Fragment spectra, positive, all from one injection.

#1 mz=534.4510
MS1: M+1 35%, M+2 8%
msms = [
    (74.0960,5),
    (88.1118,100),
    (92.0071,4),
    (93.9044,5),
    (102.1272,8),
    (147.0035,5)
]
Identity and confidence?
Fragments with one fitting formula: 102.1272 C6H16N+, 88.1118 C5H14N+. Ranked ion formulas (unconfirmed): C33H60NO4+ (score 0.90, explains 70%). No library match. RT = 1859 s Energy setting: 30.

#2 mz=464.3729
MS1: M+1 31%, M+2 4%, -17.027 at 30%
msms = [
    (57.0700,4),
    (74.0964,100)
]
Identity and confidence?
Best ion formula, uncertain: C28H50NO4+. Confidence 0.78. RT = 1863 s Energy setting: 30.
Peaks: 74.0964 C4H12N+

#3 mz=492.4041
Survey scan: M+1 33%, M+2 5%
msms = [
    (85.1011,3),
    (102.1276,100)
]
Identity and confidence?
Best ion formula, uncertain: C30H54NO4+. Confidence 0.81. RT = 1864 s Energy setting: 30.

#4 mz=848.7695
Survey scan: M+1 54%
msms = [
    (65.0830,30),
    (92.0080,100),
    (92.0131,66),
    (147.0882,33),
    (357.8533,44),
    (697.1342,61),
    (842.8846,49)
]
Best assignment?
Ion formula C53H102NO6+; adduct and structure open. A better scan would help confirm this. Much of the strong signal is not assigned to this ion. RT = 1881 s Energy setting: 30.

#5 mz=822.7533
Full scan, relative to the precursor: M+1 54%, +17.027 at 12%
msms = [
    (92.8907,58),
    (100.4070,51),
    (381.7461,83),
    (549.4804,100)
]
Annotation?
Best ion formula, uncertain: C51H100NO6+. Much of the strong signal is not assigned to this ion. RT = 1886 s Energy setting: 30.

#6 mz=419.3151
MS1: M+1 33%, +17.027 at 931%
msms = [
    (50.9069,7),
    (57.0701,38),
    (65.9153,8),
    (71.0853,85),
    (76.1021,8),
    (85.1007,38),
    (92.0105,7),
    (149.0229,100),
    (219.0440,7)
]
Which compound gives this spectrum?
Likely formula C26H42O4 ([M+H]+, ion C26H43O4+). Confidence 0.97. RT = 1890 s Energy setting: 30.
Peaks: 57.0701 C4H9+ | 71.0853 C5H11+ | 85.1007 C6H13+ | 149.0229 C8H5O3+
Possible structures for C26H42O4 [M+H]+ (probability): Diisononyl phthalate, CC(C)CCCCCCOC(=O)c1ccccc1C(=O)OCCCCCCC(C)C 0.30 | Bis(3,5,5-trimethylhexyl) phthalate, CC(CCOC(=O)c1ccccc1C(=O)OCCC(C)CC(C)(C)C)CC(C)(C)C 0.05 | bis(2,4-dimethylheptyl) benzene-1,2-dicarboxylate, CCCC(C)CC(C)COC(=O)c1ccccc1C(=O)OCC(C)CC(C)CCC 0.03 | none of these 0.62

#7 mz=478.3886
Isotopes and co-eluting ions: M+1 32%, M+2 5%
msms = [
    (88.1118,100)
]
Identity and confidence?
Best ion formula, uncertain: C29H52NO4+. Confidence 0.81. RT = 1894 s Energy setting: 30.
Peaks: 88.1118 C5H14N+

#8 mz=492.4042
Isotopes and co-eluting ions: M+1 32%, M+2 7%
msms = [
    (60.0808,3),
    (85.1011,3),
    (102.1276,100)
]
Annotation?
Best ion formula, uncertain: C30H54NO4+. Confidence 0.81. RT = 1895 s Energy setting: 30.

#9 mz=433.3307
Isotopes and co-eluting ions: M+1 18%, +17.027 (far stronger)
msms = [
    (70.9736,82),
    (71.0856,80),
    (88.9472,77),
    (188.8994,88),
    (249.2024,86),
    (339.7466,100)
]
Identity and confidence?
Best ion formula, uncertain: C27H45O4+. Another ion of the same compound would help confirm this. Much of the strong signal is not assigned to this ion. RT = 1899 s Energy setting: 30.

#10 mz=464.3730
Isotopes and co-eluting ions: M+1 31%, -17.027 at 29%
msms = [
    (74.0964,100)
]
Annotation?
Best ion formula, uncertain: C28H50NO4+. Confidence 0.78. RT = 1901 s Energy setting: 30.
Peaks: 74.0964 C4H12N+

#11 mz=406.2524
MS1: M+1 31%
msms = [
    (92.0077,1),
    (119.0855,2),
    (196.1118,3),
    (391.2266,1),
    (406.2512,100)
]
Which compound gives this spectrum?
[M+H]+ of C30H31N; best candidate, uncertain: diAMS, CC(C)(c1ccccc1)c1ccc(Nc2ccc(C(C)(C)c3ccccc3)cc2)cc1. Class: Benzene and substituted derivatives. Confidence 0.68. RT = 1905 s Energy setting: 30.
Peaks: 119.0855 C9H11+ | 196.1118 C14H14N+ | 406.2512 C30H32N+ precursor
Possible structures for C30H31N [M+H]+ (probability): diAMS, CC(C)(c1ccccc1)c1ccc(Nc2ccc(C(C)(C)c3ccccc3)cc2)cc1 0.68 | none of these 0.32

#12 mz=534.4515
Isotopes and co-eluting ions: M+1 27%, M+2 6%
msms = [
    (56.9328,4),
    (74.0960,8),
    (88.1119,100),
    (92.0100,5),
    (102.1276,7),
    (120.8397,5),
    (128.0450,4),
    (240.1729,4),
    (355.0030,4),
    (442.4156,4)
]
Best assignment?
Ranked ion formulas (unconfirmed): C33H60NO4+ (score 0.65, explains 55%). Under C33H60NO4+: peaks explained: 102.1276 C6H16N+, 88.1119 C5H14N+, 74.0960 C4H12N+. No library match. RT = 1907 s Energy setting: 30.

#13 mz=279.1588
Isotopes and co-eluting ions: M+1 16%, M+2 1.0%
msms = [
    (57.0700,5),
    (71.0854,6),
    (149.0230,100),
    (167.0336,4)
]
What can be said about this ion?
[M+H]+ of C16H22O4; best candidate, uncertain: MEHP, CCCCC(CC)COC(=O)c1ccccc1C(=O)O. Confidence 0.66. RT = 1919 s Energy setting: 30.
Peaks: 57.0700 C4H9+ | 71.0854 C5H11+ | 149.0230 C8H5O3+
Possible structures for C16H22O4 [M+H]+ (probability): MEHP, CCCCC(CC)COC(=O)c1ccccc1C(=O)O 0.66 | Octyl hydrogen phthalate, CCCCCCCCOC(=O)c1ccccc1C(=O)O 0.04 | none of these 0.30

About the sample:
Organism or sample type: Mus musculus
MS platform: Thermo Q Exactive Orbitrap
Sample metadata: dose: 100 uM; strain: 3T3-L1; treatment: branched-chain fatty acid mix (iso-FA 16:0, iso-FA 17:0, anteiso-FA 17:0); material: differentiated adipocytes (cultured cells); time: 96 h; genotype: wild type
Study: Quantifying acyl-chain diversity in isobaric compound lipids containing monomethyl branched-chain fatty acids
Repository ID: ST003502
